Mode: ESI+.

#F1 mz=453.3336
187.0370 100 C9H8NaO3+
188.0395 11
205.0484 7
453.3315 10 C28H46NaO3+ (precursor)
Interpretation: Best ion formula, uncertain: C28H46NaO3+. tR 7.7 min.
Candidates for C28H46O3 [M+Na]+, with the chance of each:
- Cc1c(O)cc2c(c1C=O)OC(C)(CCCC(C)CCCC(C)CCCC(C)C)CC2 11%
- Cc1cc(O)c(C=O)c2c1OC(C)(CCCC(C)CCCC(C)CCCC(C)C)CC2 10%
- CC(=O)c1c(O)ccc2c1OC(C)(CCCC(C)CCCC(C)CCCC(C)C)CC2 6%
- CC(=O)c1cc2c(cc1O)OC(C)(CCCC(C)CCCC(C)CCCC(C)C)CC2 4%
- not listed 69%

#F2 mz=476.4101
151.0747 33 C9H11O2+
165.0553 30 C9H9O3+
165.0931 27
167.0701 100 C9H11O3+
191.1057 20 C12H15O2+
193.0865 30 C11H13O3+
203.1064 21 C13H15O2+
207.1037 38
221.1166 25 C13H17O3+
431.3513 54 C28H47O3+ (loss of C2H7N)
Interpretation: Best ion formula, uncertain: C30H54NO3+. This scan alone may not settle the call. tR 7.7 min.

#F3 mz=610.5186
96.0893 6
166.1042 6
252.2673 12 C17H34N+
253.2734 7
264.2675 100 C18H34N+
265.2712 21
268.2969 17
282.2769 11
592.5074 6 C40H66NO2+ (loss of H2O)
610.5213 6 C40H68NO3+ (precursor)
Interpretation: A weak lead: Cer 40:7;O2, C40H67NO3, [M+H]+. tR 7.8 min.

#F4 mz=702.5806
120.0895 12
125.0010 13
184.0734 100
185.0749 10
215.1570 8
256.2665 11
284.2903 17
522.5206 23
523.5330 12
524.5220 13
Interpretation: Neutral losses: C6H12O6 to 522.5206. tR 7.9 min.

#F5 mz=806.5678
146.9817 18
164.9915 6
184.0735 100 C5H15NO4P+
620.4686 8 C33H67NO7P+
621.4861 9
623.4984 9
624.4919 7
747.4976 15 C43H72O8P+ (loss of C3H9N)
804.5485 8
806.5664 10 C46H81NO8P+ (precursor)
Interpretation: Likely the lipid PC 38:6 (C46H80NO8P, [M+H]+). tR 8.0 min.

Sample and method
Species: Mus musculus
Instrument: impact
Study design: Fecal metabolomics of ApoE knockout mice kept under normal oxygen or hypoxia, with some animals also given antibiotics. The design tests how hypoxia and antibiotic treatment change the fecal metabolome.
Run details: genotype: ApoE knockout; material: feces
Data set: ApoE-Knockout Mice Hypoxia Antibiotics
